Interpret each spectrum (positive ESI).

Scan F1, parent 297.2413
{67.055, 33} [C5H7+]|{69.070, 48} [C5H9+]|{81.070, 54} [C6H9+]|{83.086, 33} [C6H11+]|{84.960, 33}|{95.085, 56} [C7H11+]|
{109.101, 43} [C8H13+]|{135.117, 38} [C10H15+]|{153.127, 34} [C10H17O+]|{183.138, 92} [C11H19O2+]|{204.933, 34}|{232.928, 100}|
{250.939, 97}|{279.232, 70} [C18H31O2+ loss of H2O]
Call: Ion formula probably C18H33O3+. Estimated probability 0.76. Retention time: 406 s.

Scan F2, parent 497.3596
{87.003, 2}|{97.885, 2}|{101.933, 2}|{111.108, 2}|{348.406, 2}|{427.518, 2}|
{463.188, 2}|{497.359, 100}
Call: Ion formula probably C30H50NaO4+. Another ion of the same compound would help confirm this. Retention time: 465 s.

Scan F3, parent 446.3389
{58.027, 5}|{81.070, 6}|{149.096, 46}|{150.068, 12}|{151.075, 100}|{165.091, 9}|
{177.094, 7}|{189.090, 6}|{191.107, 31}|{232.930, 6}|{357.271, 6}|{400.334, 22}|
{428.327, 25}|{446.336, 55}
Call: Tentative formulas, best first: C24H49NO4P+ 0.66; C26H44N3O3+ 0.30. If right, neutral C24H48NO4P, [M+H]+. Assuming C24H49NO4P+: assigned ions: 428.327 C24H47NO3P+, 149.096 C10H13O+, 81.070 C6H9+. Mass differences fit H2O to 428.327, CH2O2 to 400.334. Retention time: 449 s.

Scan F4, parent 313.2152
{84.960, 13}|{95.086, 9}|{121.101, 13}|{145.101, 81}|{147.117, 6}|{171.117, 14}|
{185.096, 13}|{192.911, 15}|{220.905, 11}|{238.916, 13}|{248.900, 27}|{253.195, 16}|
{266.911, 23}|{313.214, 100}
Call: Mass differences fit C2H4O2 to 253.195. Fragments with one fitting formula: 171.117 C13H15+, 147.117 C11H15+, 145.101 C11H13+, 121.101 C9H13+, 95.086 C7H11+. Retention time: 369 s.

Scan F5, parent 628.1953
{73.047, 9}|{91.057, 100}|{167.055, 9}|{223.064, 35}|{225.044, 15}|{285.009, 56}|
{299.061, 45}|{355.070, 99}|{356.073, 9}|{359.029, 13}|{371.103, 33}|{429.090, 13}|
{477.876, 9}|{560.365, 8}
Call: Likely siloxane background ion. Estimated probability 0.95. Retention time: 518 s.

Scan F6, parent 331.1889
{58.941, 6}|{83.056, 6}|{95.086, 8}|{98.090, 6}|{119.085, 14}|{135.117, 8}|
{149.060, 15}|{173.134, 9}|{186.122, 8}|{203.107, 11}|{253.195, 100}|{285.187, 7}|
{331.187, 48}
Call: Ion formula probably C18H28NaO4+. Another ion of the same compound would help confirm this. Retention time: 370 s.

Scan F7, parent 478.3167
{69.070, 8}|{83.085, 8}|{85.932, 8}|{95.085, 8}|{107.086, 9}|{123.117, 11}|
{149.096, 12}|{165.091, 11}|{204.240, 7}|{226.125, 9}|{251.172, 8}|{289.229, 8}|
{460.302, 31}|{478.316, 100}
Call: Fragments with one fitting formula: 149.096 C10H13O+, 123.117 C9H15+, 95.085 C7H11+, 83.085 C6H11+, 69.070 C5H9+. Retention time: 365 s.

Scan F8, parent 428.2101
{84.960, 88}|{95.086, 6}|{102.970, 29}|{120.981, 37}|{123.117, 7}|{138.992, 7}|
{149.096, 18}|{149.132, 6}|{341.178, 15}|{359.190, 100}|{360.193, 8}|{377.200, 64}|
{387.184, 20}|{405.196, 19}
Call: Fragments with one fitting formula: 149.132 C11H17+, 149.096 C10H13O+, 123.117 C9H15+, 95.086 C7H11+. Retention time: 441 s.

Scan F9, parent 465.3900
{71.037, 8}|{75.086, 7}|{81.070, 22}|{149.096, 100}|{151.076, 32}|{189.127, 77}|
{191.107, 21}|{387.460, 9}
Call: Tentative formulas, best first: C24H53N2O6+ 0.14. Fragments with one fitting formula: 151.076 C9H11O2+, 149.096 C10H13O+, 81.070 C6H9+. Retention time: 373 s.

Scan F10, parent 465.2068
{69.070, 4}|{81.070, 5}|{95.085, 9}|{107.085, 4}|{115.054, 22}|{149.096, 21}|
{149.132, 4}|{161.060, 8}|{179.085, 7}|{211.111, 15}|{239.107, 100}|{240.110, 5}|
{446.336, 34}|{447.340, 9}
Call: Fragments with one fitting formula: 149.096 C10H13O+, 115.054 C9H7+, 95.085 C7H11+. Retention time: 393 s.

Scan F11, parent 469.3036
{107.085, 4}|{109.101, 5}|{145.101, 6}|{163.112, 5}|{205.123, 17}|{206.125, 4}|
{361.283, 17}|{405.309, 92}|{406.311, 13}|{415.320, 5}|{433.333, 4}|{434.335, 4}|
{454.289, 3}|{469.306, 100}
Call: Fragments with one fitting formula: 145.101 C11H13+, 109.101 C8H13+. Retention time: 381 s.

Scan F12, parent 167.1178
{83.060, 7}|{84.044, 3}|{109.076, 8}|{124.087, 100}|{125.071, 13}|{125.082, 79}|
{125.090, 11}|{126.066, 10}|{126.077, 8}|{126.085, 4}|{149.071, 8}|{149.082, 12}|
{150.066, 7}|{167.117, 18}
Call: Mass differences fit C3H6 to 125.071. Fragments with one fitting formula: 125.082 C5H9N4+, 125.071 C6H9N2O+, 124.087 C6H10N3+, 109.076 C6H9N2+, 83.060 C4H7N2+. Retention time: 567 s.

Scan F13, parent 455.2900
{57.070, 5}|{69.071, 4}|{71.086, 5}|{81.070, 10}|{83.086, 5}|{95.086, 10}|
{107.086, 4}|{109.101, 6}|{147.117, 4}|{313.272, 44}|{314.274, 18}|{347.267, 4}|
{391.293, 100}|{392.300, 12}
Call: Fragments with one fitting formula: 109.101 C8H13+, 95.086 C7H11+, 81.070 C6H9+. Retention time: 363 s.

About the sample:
Sample origin: Rattus norvegicus
Acquired on: maXis
Sample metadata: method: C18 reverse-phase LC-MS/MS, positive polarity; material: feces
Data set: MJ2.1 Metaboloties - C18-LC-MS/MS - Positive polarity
